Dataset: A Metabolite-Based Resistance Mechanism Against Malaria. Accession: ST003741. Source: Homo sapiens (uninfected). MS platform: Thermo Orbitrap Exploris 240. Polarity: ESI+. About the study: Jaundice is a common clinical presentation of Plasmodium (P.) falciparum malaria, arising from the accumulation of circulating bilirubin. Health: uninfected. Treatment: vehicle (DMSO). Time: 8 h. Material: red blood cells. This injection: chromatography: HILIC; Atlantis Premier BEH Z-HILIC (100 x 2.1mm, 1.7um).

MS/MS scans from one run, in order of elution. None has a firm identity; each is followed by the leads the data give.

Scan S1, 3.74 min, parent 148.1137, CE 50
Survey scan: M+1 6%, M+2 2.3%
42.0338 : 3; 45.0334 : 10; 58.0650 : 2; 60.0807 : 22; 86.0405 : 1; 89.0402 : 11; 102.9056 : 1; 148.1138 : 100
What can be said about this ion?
Losses from the precursor: C3H9N to 89.0402.

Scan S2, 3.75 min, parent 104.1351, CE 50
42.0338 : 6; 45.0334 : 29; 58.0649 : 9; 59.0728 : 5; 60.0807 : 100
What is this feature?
Unknown. The spectrum may be mixed.

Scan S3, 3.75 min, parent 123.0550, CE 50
80.0495 : 18 C5H6N+ (loss of HNCO); 96.0444 : 6 C5H6NO+ (loss of HCN); 123.0552 : 100 C6H7N2O+ precursor
Annotation?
Tentatively Nicotinamide, NC(=O)c1cccnc1 or a related isomer (C6H6N2O, [M+H]+).
Structure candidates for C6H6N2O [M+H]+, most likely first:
Nicotinamide, NC(=O)c1cccnc1, p=0.47
Isonicotinamide, NC(=O)c1ccncc1, p=0.08
not listed, p=0.45

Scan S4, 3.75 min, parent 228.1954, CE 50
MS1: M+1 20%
54.0471 : 72; 60.0809 : 100 C3H10N+; 95.0854 : 80 C7H11+
Identity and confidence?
C13H26NO2+; most likely C13H25NO2 as [M+H]+. No structure assigned.

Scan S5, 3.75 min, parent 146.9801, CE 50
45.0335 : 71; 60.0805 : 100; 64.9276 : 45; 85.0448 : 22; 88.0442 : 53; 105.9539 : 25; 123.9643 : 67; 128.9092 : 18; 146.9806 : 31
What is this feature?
Reads as inorganic or metal-containing ion. This scan alone may not settle the call. The spectrum may be mixed.

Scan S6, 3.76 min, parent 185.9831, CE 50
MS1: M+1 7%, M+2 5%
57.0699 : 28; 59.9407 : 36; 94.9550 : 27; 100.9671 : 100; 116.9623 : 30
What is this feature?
Reads as inorganic or metal-containing ion.

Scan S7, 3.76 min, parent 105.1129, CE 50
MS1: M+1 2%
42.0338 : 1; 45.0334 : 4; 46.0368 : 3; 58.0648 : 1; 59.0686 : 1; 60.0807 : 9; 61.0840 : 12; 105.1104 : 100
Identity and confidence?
Unassigned.

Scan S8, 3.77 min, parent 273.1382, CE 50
75.0649 : 41; 167.0738 : 63 C12H9N+•; 180.0810 : 100 C13H10N+ (loss of C6H7N); 220.9976 : 48
What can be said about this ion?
Composition C19H17N2+; not identified further. This scan alone may not settle the call.
Structure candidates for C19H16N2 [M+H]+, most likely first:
N,N'-diphenylbenzenecarboximidamide, c1ccc(N=C(Nc2ccccc2)c2ccccc2)cc1, p=0.07
N-(benzhydrylideneamino)aniline, c1ccc(NN=C(c2ccccc2)c2ccccc2)cc1, p=0.03
not listed, p=0.90

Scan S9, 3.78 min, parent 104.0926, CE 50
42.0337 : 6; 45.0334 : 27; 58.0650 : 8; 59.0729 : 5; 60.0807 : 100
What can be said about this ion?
Unassigned. The spectrum may be mixed.

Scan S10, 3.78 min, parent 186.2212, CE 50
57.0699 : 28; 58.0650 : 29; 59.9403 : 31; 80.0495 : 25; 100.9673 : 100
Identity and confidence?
Tentative composition C12H28N+. The spectrum may be mixed.

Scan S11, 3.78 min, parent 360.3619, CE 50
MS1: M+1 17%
55.9738 : 24; 58.0651 : 34 C3H8N+; 91.0544 : 100 C7H7+; 184.2119 : 23; 233.0925 : 27; 268.3016 : 33; 360.3616 : 66 C25H46N+ precursor
Best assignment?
Likely Cetalkonium, CCCCCCCCCCCCCCCC[N+](C)(C)Cc1ccccc1 or a close isomer (C25H46N, [M]+). Class: Benzene and substituted derivatives. This scan alone may not settle the call.
Structure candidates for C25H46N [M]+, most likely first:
Cetalkonium, CCCCCCCCCCCCCCCC[N+](C)(C)Cc1ccccc1, p=0.71
not listed, p=0.29

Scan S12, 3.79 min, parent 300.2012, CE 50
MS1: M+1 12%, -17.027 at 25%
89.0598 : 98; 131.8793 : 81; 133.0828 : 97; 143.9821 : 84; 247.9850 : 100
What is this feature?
Tentative composition C12H30NO7+. This scan alone may not settle the call. Some main peaks are unassigned, so the spectrum may be mixed.

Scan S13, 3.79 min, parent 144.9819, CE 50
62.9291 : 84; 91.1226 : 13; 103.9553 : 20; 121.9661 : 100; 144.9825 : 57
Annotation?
Reads as inorganic or metal-containing ion.

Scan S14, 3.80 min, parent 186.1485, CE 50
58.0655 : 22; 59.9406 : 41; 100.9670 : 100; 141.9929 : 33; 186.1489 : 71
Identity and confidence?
Tentative composition C10H20NO2+. This scan alone may not settle the call. Some main peaks are unassigned, so the spectrum may be mixed. The spectrum may be mixed.

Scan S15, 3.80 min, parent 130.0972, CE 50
57.0698 : 97 C4H9+ (loss of CH3N3O); 63.9544 : 14; 70.0651 : 100 C4H8N+ (loss of CH4N2O); 74.0964 : 43 C4H12N+ (loss of CN2O); 76.1004 : 12; 84.0809 : 26; 112.0866 : 14 C5H10N3+ (loss of H2O)
What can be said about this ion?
C5H12N3O+; most likely C5H11N3O as [M+H]+. No structure assigned. The spectrum may be mixed.
